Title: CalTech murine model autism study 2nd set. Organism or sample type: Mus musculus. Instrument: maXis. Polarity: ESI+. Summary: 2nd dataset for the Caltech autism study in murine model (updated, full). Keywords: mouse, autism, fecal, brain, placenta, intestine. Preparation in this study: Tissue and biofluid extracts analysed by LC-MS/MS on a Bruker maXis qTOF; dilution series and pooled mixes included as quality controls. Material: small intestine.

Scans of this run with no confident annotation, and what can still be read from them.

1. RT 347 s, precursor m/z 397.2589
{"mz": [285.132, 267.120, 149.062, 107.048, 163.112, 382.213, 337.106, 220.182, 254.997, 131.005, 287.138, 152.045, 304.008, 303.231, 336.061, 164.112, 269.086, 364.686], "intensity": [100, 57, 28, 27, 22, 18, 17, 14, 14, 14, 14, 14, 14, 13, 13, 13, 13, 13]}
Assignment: The ion is C22H37O6+. This scan alone may not settle the call. Much of the strong signal is not assigned to this ion.

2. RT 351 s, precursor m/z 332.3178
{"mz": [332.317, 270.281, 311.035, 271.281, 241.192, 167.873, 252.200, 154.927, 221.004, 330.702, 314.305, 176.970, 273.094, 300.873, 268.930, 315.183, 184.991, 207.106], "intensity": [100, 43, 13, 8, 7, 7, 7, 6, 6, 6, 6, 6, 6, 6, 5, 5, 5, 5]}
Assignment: Tentative composition C19H42NO3+. This scan alone may not settle the call.

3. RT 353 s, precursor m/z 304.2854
{"mz": [304.285, 256.264, 257.267, 302.262, 122.079, 88.075, 174.983], "intensity": [100, 17, 3, 1, 1, 1, 1], "label": ["C17H38NO3+ (precursor)", "C16H34NO+ (loss of CH4O2)", "", "", "", "", ""]}
Assignment: Tentative composition C17H38NO3+. This scan alone may not settle the call. Confidence 0.89.

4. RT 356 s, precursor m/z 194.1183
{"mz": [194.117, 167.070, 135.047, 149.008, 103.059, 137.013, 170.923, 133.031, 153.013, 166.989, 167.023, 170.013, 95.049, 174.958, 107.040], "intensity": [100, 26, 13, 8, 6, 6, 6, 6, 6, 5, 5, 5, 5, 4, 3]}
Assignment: Tentative composition C11H16NO2+.

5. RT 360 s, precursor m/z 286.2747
{"mz": [286.275, 268.264, 269.269, 100.076, 268.199, 200.963, 263.971, 192.975, 281.135, 169.170, 149.017, 251.196, 208.087, 85.104, 193.002, 222.007, 225.780, 115.038], "intensity": [100, 54, 7, 3, 3, 2, 2, 2, 2, 2, 2, 2, 2, 1, 1, 1, 1, 1], "label": ["C17H36NO2+ (precursor)", "C17H34NO+ (loss of H2O)", "", "C5H10NO+", "", "", "", "", "", "", "", "", "", "", "", "", "", ""]}
Assignment: Ion C17H36NO2+, likely [M+H]+ of C17H35NO2; structure open. Confidence 0.79.

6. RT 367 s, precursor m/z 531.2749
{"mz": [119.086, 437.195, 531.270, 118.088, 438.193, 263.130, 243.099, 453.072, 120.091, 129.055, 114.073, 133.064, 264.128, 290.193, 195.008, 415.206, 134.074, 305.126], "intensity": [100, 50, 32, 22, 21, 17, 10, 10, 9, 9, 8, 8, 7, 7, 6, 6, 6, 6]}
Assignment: Fragments with one fitting formula: 129.055 C6H9O3+, 119.086 C9H11+.

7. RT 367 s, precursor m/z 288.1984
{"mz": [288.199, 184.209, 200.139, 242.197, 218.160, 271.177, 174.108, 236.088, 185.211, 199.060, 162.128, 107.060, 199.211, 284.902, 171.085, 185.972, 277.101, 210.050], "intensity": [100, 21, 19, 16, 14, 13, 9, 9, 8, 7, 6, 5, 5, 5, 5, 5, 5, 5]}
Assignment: Tentative composition C15H30NO2S+. This scan alone may not settle the call.

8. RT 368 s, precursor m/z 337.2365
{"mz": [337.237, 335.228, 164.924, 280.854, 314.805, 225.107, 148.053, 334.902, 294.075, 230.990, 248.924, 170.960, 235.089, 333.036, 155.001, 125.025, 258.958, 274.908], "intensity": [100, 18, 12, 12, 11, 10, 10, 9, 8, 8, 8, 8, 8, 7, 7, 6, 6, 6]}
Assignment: The ion is C18H34NaO4+. This ion alone may not settle the call.

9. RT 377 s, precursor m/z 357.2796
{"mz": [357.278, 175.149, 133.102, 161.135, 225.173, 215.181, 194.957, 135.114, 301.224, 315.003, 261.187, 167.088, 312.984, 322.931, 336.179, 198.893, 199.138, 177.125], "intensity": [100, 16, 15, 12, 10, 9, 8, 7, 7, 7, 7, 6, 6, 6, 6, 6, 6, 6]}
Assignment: Tentative composition C24H37O2+.

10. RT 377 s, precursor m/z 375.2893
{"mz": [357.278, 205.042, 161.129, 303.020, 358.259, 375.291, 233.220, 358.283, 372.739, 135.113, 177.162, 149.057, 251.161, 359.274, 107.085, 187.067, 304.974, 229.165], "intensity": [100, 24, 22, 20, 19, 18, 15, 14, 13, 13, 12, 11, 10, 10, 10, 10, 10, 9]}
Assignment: Tentative composition C24H39O3+.

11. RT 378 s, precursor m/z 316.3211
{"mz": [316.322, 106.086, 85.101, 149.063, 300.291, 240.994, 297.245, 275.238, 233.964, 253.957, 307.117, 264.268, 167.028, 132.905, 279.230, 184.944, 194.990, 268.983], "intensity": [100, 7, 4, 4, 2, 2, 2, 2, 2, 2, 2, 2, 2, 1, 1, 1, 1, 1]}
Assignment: Tentative composition C19H42NO2+.

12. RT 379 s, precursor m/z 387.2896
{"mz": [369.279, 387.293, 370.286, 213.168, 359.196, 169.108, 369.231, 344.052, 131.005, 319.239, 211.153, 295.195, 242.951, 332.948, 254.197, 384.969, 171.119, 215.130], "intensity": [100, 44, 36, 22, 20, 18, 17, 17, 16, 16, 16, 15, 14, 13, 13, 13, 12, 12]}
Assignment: Tentative composition C25H39O3+. Much of the strong signal is not assigned to this ion.

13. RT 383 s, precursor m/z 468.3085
{"mz": [468.310, 184.076, 104.108, 124.998, 450.292, 285.250, 185.076, 258.109, 466.357, 406.107, 351.144, 406.204, 451.306, 425.203, 191.013, 441.669, 339.279, 450.114], "intensity": [100, 37, 16, 5, 5, 3, 3, 2, 2, 2, 1, 1, 1, 1, 1, 1, 1, 1], "label": ["C22H47NO7P+ (precursor)", "C12H10NO+", "C5H14NO+", "", "", "", "", "", "", "", "", "", "", "", "", "", "", ""]}
Assignment: The ion is C22H47NO7P+. Likely class: Glycerophospholipids. This scan alone may not settle the call. Confidence 0.96.

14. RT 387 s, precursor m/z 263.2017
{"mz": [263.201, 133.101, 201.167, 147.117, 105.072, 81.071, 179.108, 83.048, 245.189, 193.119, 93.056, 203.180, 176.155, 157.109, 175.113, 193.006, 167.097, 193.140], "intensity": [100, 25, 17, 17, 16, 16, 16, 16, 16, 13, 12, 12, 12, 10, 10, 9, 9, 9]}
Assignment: The ion is C17H27O2+.

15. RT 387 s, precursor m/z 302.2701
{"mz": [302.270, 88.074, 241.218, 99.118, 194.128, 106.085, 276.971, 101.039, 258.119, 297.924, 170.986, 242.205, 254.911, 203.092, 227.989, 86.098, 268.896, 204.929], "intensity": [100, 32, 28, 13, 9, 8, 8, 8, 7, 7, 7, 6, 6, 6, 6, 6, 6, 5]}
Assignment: Tentative composition C17H36NO3+.

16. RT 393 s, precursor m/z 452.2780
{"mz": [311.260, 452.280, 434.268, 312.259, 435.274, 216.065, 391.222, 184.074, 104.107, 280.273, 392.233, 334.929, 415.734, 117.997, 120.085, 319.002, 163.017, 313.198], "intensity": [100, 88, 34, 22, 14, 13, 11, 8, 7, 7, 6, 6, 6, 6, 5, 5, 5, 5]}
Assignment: Tentative composition C21H43NO7P+.

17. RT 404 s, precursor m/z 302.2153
{"mz": [302.215, 198.222, 285.190, 256.212, 95.085, 282.278, 199.224, 87.027, 97.101, 88.037, 83.084, 106.087, 101.042, 122.029, 269.122, 233.975, 137.135, 81.071], "intensity": [100, 16, 8, 7, 4, 4, 2, 2, 2, 2, 1, 1, 1, 1, 1, 1, 1, 1], "label": ["C16H32NO2S+ (precursor)", "C13H28N+", "C16H29O2S+ (loss of NH3)", "", "C7H11+", "", "", "C4H7S+", "C7H13+", "", "", "C4H12NO2+", "C5H9S+", "", "", "", "", "C6H9+"]}
Assignment: Tentative composition C16H32NO2S+. This scan alone may not settle the call. Confidence 0.77.
Possible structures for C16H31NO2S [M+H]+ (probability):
  2-dodecyl-1,3-thiazolidine-4-carboxylic acid, CCCCCCCCCCCCC1NC(C(=O)O)CS1 0.10
  none of these 0.90

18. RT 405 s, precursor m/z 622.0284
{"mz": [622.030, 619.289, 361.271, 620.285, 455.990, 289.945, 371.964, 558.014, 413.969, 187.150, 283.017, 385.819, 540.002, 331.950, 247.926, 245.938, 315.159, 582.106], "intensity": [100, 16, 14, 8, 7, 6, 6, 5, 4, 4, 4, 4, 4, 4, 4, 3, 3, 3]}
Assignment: Mass differences fit CH2O2 + H2O to 558.014.

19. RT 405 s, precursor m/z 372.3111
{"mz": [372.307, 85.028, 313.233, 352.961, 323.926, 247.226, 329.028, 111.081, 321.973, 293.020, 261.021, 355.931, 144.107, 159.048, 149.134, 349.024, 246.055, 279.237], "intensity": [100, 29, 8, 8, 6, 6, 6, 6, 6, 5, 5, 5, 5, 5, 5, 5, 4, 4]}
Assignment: Fragments with one fitting formula: 149.134 C11H17+, 111.081 C7H11O+.

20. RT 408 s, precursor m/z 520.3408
{"mz": [184.074, 520.341, 125.001, 337.276, 185.078, 106.051, 504.270, 86.097], "intensity": [100, 69, 7, 6, 5, 2, 1, 1], "label": ["C5H15NO4P+", "C26H51NO7P+ (precursor)", "C2H6O4P+", "C21H37O3+", "", "", "", ""]}
Assignment: Likely the lipid LPC 18:2 (C26H50NO7P, [M+H]+). Confidence 0.84.

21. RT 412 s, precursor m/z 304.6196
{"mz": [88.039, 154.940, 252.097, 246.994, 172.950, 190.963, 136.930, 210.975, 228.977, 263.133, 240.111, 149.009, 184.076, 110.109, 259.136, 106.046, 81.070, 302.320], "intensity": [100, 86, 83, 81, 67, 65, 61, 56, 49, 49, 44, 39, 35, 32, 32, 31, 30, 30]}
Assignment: Fragments with one fitting formula: 88.039 C3H6NO2+, 81.070 C6H9+.

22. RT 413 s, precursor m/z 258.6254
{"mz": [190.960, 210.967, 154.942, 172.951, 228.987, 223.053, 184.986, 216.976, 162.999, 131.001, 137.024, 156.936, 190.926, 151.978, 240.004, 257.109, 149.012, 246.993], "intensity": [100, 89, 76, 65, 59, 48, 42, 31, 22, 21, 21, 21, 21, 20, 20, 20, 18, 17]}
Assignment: Reads as inorganic or metal-containing ion. This scan alone may not settle the call. Confidence 0.74.

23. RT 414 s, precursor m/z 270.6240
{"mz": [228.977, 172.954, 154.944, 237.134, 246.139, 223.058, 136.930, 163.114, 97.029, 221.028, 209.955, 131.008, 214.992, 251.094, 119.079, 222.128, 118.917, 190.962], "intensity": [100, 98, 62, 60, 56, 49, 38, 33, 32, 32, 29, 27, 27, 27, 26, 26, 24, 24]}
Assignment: Reads as inorganic or metal-containing ion. This scan alone may not settle the call. Confidence 0.71.

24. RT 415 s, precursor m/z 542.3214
{"mz": [542.321, 104.107, 483.248, 184.074, 539.315, 539.814, 540.323, 503.188, 484.252, 520.338, 337.274, 86.095, 521.190, 502.329, 124.998, 146.982, 367.197, 473.207], "intensity": [100, 52, 47, 36, 27, 21, 11, 10, 10, 10, 7, 6, 5, 5, 5, 5, 4, 4], "label": ["C26H50NNaO7P+ (precursor)", "C5H14NO+", "C23H41NaO7P+ (loss of C3H9N)", "", "", "", "", "", "", "", "", "", "", "", "", "C2H5NaO4P+", "", ""]}
Assignment: A weak lead: LPC 18:2, C26H50NO7P, [M+Na]+. Confidence 0.70.

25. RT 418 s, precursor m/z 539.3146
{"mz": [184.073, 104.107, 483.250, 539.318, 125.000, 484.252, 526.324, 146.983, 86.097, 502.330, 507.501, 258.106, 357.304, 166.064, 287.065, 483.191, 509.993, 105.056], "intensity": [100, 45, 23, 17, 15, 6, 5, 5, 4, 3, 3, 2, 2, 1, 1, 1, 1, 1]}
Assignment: Mass differences fit C4H8 to 483.250. Fragments with one fitting formula: 104.107 C5H14NO+. Possible markers: 104.107 (choline).
